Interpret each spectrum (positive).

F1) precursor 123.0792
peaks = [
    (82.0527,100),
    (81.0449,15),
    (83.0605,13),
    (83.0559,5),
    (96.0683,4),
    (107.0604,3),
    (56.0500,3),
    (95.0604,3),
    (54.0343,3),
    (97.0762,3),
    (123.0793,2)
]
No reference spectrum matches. No formula scored well. Small ions: 83.0605 C4H7N2+, 81.0449 C4H5N2+. Elutes at 5.8 min.

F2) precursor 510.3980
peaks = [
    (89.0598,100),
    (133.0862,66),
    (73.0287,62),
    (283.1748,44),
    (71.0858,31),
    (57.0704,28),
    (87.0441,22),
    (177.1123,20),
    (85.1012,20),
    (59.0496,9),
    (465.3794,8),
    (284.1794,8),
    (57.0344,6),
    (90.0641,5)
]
C26H56NO8+; most likely C26H52O8 as [M+NH4]+. No structure assigned. Confidence 0.89. Elutes at 5.8 min.
Candidates for C26H52O8 [M+NH4]+, with the chance of each: CCCCCCCCCCCCCC(=O)OCCOCCOCCOCCOCCOCCO: 0.30; not listed: 0.70

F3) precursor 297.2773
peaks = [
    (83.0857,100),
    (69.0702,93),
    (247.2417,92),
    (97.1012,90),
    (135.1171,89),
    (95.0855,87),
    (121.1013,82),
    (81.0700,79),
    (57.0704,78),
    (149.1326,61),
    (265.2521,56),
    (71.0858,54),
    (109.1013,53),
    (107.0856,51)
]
Tentatively the lipid FA 18:1 methyl ester (C19H36O2, [M+H]+). Confidence 0.64. Elutes at 5.7 min.

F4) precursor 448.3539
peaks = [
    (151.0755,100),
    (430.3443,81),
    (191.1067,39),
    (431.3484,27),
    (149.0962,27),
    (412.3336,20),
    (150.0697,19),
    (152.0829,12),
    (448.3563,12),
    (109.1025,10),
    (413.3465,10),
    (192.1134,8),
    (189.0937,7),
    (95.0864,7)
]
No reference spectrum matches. Formula candidates: C26H46N3O3+ 0.78; C24H51NO4P+ 0.22. The first would be C26H45N3O3 as [M+H]+. Losses from the precursor: H2O to 430.3443, 2 H2O to 412.3336. Small ions: 95.0864 C7H11+. Elutes at 5.7 min.

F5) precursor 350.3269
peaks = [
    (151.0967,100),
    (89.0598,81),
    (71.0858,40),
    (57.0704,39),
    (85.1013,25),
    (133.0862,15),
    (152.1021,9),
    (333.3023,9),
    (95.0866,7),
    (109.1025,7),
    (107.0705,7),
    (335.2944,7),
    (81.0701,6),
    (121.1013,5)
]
[M+NH4]+ of C19H40O4; a weak lead is 2-[2-(2-tridecoxyethoxy)ethoxy]ethanol, CCCCCCCCCCCCCOCCOCCOCCO or something close to it. Confidence 0.57. Elutes at 5.6 min.
Candidates for C19H40O4 [M+NH4]+, with the chance of each: 2-[2-(2-tridecoxyethoxy)ethoxy]ethanol, CCCCCCCCCCCCCOCCOCCOCCO: 0.57; 2-[2-[2-(11-methyldodecoxy)ethoxy]ethoxy]ethanol, CC(C)CCCCCCCCCCOCCOCCOCCO: 0.07; not listed: 0.36

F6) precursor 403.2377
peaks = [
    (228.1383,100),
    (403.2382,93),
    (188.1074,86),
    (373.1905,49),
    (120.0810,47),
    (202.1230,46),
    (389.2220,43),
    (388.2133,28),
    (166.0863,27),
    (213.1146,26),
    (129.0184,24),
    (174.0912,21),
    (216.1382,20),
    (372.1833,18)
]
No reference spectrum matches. Formula candidates: C26H31N2O2+ 0.59. The first would be C26H30N2O2 as [M+H]+. Small ions: 120.0810 C8H10N+. Often a marker: 120.0810 (phenylalanine immonium); isomers are possible. Elutes at 5.6 min.

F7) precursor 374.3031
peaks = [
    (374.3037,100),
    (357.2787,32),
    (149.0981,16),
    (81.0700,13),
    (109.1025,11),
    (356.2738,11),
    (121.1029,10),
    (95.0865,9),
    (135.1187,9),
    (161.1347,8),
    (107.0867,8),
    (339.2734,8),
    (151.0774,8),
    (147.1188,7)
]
Best ion formula, uncertain: C24H40NO2+. A better scan would help confirm this. Elutes at 5.7 min.

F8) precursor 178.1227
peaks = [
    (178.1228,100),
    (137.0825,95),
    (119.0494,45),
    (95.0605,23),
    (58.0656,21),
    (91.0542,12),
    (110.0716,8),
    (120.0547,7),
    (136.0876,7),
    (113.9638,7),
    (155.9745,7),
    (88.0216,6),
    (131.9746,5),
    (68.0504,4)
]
Ion formula C11H16NO+; adduct and structure open. Elutes at 5.6 min.

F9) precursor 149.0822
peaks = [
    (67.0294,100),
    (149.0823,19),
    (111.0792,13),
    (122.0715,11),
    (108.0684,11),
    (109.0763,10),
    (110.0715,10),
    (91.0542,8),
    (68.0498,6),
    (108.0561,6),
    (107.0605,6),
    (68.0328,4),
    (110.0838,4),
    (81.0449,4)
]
C7H9N4+; most likely C7H8N4 as [M+H]+. No structure assigned. Confidence 0.78. Elutes at 5.7 min.
Candidates for C7H8N4 [M+H]+, with the chance of each: (2,6-dimethylpyrimidin-4-yl)cyanamide, Cc1cc(NC#N)nc(C)n1: 0.40; (4,6-Dimethylpyrimidin-2-yl)cyanamide, Cc1cc(C)nc(NC#N)n1: 0.14; 5,7-dimethyl-[1,2,4]triazolo[1,5-a]pyrimidine, Cc1cc(C)n2ncnc2n1: 0.10; not listed: 0.36

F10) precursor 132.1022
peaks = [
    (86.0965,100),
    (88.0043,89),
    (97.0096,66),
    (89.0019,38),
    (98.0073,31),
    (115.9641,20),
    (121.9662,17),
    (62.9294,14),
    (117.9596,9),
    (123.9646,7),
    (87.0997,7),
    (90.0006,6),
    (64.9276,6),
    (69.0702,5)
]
[M+H]+ of C6H13NO2; a weak lead is Leucine, CC(C)CC(N)C(=O)O or something close to it. Some main peaks are unassigned, so the spectrum may be mixed. Elutes at 5.7 min.

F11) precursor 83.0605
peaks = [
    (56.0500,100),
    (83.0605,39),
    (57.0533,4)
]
C4H7N2+; most likely C4H6N2 as [M+H]+. No structure assigned. Confidence 0.95. Elutes at 5.7 min.
Candidates for C4H6N2 [M+H]+, with the chance of each: Fomepizole, Cc1cn[nH]c1: 0.39; 4-methylimidazole, Cc1cnc[nH]1: 0.09; not listed: 0.52

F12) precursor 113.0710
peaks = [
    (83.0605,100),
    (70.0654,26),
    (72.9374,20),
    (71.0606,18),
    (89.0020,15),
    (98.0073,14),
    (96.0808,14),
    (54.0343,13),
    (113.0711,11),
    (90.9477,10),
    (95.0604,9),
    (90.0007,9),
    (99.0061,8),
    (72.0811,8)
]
C5H9N2O+; most likely C5H8N2O as [M+H]+. No structure assigned. Confidence 0.77. Elutes at 5.7 min.

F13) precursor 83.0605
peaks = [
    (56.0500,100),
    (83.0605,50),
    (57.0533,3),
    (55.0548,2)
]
C4H7N2+; most likely C4H6N2 as [M+H]+. No structure assigned. Confidence 0.83. Elutes at 5.5 min.
Candidates for C4H6N2 [M+H]+, with the chance of each: Fomepizole, Cc1cn[nH]c1: 0.15; 4-methylimidazole, Cc1cnc[nH]1: 0.08; 1-Methylimidazole, Cn1ccnc1: 0.08; 2-Methylimidazole, Cc1ncc[nH]1: 0.04; not listed: 0.65

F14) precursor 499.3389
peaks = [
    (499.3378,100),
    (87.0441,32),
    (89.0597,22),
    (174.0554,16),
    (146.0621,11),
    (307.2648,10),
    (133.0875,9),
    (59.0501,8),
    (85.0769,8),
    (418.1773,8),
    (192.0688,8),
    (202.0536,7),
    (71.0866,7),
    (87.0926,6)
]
Best ion formula, uncertain: C29H48NaO5+. The call may need more than this one scan. Confidence 0.56. Elutes at 5.7 min.
Candidates for C29H48O5 [M+Na]+, with the chance of each: CC1=C(C)C(=O)C(CCC(C)(O)CCCC(C)CCCC(C)CCCC(C)C(=O)O)=C(C)C1=O: 0.15; Cc1c(C)c2c(c(C)c1O)CCC(C)(CCCC(C)CCCC(C)(O)CCCC(C)C(=O)O)O2 (in silico): 0.06; not listed: 0.79

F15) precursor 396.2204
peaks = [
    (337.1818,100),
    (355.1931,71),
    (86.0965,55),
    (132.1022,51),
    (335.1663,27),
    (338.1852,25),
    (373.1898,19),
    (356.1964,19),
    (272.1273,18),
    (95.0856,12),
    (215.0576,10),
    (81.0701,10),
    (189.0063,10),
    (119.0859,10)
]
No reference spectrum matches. Formula candidates: C21H34NO4S+ 0.36. Small ions: 119.0859 C9H11+, 95.0856 C7H11+, 86.0965 C5H12N+, 81.0701 C6H9+. Often a marker: 86.0965 (leucine or isoleucine immonium); isomers are possible. Elutes at 5.5 min.

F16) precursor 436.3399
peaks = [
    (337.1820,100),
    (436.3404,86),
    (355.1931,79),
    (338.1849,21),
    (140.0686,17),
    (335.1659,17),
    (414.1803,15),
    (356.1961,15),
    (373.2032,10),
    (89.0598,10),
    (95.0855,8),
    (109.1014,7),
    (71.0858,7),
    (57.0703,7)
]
Best ion formula, uncertain: C24H47NNaO4+. Some main peaks are unassigned, so the spectrum may be mixed. Elutes at 5.5 min.

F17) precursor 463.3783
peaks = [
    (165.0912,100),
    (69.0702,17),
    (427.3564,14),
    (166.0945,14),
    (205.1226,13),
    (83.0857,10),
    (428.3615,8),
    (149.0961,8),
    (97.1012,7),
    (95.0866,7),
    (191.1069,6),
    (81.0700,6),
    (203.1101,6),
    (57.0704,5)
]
[M+H]+ of C29H50O4; a weak lead is Cc1c(C)c2c(c(C)c1O)CCC(C)(CCCC(C)CCCC(C)(O)CCCC(C)(C)O)O2 or something close to it. Confidence 0.51. Elutes at 5.8 min.
Candidates for C29H50O4 [M+H]+, with the chance of each: Cc1c(C)c2c(c(C)c1O)CCC(C)(CCCC(C)CCCC(C)(O)CCCC(C)(C)O)O2: 0.15; Cc1c(C)c2c(c(C)c1O)CCC(C)(CCCC(C)CC(O)CC(C)CCCC(C)(C)O)O2: 0.05; not listed: 0.80

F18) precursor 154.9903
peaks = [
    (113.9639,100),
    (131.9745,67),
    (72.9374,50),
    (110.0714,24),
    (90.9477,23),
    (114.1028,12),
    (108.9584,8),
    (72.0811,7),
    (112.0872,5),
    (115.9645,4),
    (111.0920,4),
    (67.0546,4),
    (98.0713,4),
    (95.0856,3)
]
Probably not a sample metabolite as such: iron adduct ion, FeC4H7N2O+. Confidence 0.95. Elutes at 5.5 min.

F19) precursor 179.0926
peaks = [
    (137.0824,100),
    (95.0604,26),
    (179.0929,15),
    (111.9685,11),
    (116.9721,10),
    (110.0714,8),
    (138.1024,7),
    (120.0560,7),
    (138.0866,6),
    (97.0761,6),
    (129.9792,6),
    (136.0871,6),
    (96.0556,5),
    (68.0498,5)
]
C8H11N4O+; most likely C8H10N4O as [M+H]+. No structure assigned. Confidence 0.84. Elutes at 5.7 min.

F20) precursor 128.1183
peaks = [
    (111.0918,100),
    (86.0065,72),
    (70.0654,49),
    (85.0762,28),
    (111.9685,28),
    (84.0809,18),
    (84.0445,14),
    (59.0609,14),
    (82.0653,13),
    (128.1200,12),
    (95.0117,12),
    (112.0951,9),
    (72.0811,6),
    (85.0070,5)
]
C6H14N3+; most likely C6H13N3 as [M+H]+. No structure assigned. Confidence 0.80. Elutes at 5.6 min.

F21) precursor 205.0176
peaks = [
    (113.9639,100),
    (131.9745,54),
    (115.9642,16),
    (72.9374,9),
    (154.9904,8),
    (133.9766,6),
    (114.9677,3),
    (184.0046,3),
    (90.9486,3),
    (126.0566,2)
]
Reads as inorganic or metal-containing ion. Confidence 0.80. Elutes at 5.6 min.

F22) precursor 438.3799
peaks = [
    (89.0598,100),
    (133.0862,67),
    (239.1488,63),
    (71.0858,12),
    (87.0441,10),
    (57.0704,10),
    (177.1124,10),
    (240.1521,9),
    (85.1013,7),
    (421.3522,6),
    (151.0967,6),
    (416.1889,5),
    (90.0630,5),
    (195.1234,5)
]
C23H52NO6+; most likely C23H48O6 as [M+NH4]+. No structure assigned. Confidence 0.89. Elutes at 5.6 min.
Candidates for C23H48O6 [M+NH4]+, with the chance of each: 2-[2-[2-[2-(2-tridecoxyethoxy)ethoxy]ethoxy]ethoxy]ethanol, CCCCCCCCCCCCCOCCOCCOCCOCCOCCO: 0.13; CCCCCCCCCCCC(C)OCCOCCOCCOCCOCCO (in silico): 0.08; CCCCCCCC(CCCCC)OCCOCCOCCOCCOCCO: 0.03; not listed: 0.76

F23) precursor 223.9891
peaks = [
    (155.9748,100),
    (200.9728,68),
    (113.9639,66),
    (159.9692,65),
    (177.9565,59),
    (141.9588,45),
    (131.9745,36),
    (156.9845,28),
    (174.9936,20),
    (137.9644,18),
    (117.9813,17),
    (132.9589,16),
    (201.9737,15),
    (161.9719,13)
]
Reads as inorganic or metal-containing ion. Confidence 0.80. Elutes at 5.6 min.

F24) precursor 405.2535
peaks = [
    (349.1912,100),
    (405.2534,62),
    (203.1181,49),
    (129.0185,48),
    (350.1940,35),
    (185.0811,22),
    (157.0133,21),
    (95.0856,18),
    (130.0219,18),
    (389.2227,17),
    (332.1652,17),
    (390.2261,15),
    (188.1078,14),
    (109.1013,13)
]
Best ion formula, uncertain: C26H33N2O2+. Confidence 0.70. Elutes at 5.5 min.

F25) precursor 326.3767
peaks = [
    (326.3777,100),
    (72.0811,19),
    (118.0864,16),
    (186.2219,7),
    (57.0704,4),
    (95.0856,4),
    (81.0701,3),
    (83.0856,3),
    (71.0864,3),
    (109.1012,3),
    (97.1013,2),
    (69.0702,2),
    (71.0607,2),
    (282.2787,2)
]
Best ion formula, uncertain: C22H48N+. A better scan would help confirm this. Confidence 0.78. Elutes at 5.5 min.

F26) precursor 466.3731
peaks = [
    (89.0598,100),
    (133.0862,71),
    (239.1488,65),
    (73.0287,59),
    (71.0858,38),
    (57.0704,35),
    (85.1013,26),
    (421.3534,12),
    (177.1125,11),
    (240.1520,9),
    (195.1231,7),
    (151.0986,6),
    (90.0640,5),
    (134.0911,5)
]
C24H52NO7+; most likely C24H48O7 as [M+NH4]+. No structure assigned. A better scan would help confirm this. Confidence 0.82. Elutes at 5.7 min.
Candidates for C24H48O7 [M+NH4]+, with the chance of each: CCCCCCCCCCCCCC(=O)OCCOCCOCCOCCOCCO: 0.06; CCCCCCCCCCCCCOCCOCCOCCOCCOCCOC=O (in silico): 0.05; CCCCCCCCCCCCOCCOCCOCCOCCOCCOC(C)=O: 0.03; not listed: 0.86

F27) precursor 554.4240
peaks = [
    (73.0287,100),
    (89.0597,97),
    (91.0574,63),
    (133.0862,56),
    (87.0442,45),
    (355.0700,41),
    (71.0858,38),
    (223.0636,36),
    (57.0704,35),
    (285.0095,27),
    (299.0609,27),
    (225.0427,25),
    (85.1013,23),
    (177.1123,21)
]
C28H60NO9+; most likely C28H56O9 as [M+NH4]+. No structure assigned. Confidence 0.82. Elutes at 5.7 min.
Candidates for C28H56O9 [M+NH4]+, with the chance of each: CCCCCCCCCCCCCC(=O)OCCOCCOCCOCCOCCOCCOCCO: 0.32; not listed: 0.68

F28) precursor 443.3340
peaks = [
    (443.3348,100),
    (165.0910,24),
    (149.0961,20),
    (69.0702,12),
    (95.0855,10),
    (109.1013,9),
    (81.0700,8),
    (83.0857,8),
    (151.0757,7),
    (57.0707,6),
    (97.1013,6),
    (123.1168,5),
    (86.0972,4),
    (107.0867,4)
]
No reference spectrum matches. No formula scored well. Small ions: 109.1013 C8H13+, 95.0855 C7H11+, 83.0857 C6H11+, 81.0700 C6H9+, 69.0702 C5H9+. Elutes at 5.6 min.

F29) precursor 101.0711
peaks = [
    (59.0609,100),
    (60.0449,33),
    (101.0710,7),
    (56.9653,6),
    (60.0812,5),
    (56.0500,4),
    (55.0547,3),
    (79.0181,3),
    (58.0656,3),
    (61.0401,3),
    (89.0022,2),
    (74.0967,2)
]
Best ion formula, uncertain: C4H9N2O+. Confidence 0.88. Elutes at 5.5 min.

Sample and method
Sample origin: Mus musculus
Instrument: Q-Exactive
Preparation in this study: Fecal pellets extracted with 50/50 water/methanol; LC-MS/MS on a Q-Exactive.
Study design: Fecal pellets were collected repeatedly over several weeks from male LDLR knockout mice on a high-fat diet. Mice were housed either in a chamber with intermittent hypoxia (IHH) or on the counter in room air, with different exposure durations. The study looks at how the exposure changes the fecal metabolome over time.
Treatment: room air control
Time: collection 2
Setting: On counter
Genotype: LDLR knockout
Cage: 11
Latitude and longitude as deposited: 32.84 N, 117.26 W
Extract: 50/50 water/methanol
Medium: high-fat diet
Dose: 4 weeks
Material: feces
Dataset: Mouse Fecal Metabolites
